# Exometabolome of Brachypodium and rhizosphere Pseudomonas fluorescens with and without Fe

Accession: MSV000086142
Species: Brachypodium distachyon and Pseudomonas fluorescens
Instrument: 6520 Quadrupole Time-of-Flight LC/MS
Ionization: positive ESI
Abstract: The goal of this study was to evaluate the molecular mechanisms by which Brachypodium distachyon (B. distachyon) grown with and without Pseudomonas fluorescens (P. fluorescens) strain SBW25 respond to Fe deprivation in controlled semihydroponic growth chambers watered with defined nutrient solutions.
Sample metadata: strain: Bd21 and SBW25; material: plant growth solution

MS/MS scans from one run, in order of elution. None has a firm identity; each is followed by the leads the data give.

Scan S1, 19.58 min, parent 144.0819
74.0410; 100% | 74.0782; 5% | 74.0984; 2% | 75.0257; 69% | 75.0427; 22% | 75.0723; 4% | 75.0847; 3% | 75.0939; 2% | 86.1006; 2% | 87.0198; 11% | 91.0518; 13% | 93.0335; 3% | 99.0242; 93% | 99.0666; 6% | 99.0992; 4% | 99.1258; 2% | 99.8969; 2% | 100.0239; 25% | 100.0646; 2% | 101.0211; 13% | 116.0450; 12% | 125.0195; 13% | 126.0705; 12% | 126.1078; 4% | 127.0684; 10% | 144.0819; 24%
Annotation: Precursor loses H2O to 126.0705, C2H7N to 99.0242.

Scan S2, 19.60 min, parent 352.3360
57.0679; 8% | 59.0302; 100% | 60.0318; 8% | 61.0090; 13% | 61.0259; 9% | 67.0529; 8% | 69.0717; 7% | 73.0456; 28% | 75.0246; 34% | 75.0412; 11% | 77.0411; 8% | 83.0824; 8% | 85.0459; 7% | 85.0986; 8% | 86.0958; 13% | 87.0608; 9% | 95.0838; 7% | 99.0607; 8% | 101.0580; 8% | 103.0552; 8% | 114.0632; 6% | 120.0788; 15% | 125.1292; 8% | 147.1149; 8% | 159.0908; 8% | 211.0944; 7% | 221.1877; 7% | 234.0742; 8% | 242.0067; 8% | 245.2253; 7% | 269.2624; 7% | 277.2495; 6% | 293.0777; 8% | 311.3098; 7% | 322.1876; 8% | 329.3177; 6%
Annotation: Fragments with one fitting formula: 147.1149 C11H15+, 86.0958 C5H12N+.

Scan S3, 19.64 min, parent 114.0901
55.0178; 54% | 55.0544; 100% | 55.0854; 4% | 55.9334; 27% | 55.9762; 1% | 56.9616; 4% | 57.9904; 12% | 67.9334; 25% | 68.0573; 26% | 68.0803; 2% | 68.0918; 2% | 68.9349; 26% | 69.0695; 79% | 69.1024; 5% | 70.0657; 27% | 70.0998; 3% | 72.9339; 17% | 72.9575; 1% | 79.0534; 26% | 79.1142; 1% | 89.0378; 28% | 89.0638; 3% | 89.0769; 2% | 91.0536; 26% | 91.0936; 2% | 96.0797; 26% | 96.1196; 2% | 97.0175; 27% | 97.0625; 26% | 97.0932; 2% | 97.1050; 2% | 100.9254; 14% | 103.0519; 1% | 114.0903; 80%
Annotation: Composition C6H12NO+; not identified further.
Ranked candidates: Leucine, CC(C)CC(N)C(=O)O as [M+H-H2O]+ (0.22); Caprolactam, OC1=NCCCCC1 as [M+H]+ (0.10); 2,3-dimethyl-2,3-dihydro-1H-pyrrol-5-ol, CC1C=C(O)NC1C as [M+H]+ (0.06); something else (0.62)
Peak formulas, by exact mass: 55.0178 C3H3O+; 55.0544 C4H7+; 69.0695 C5H9+; 79.0534 C6H7+; 96.0797 C6H10N+; 114.0903 C6H12NO+ (precursor)
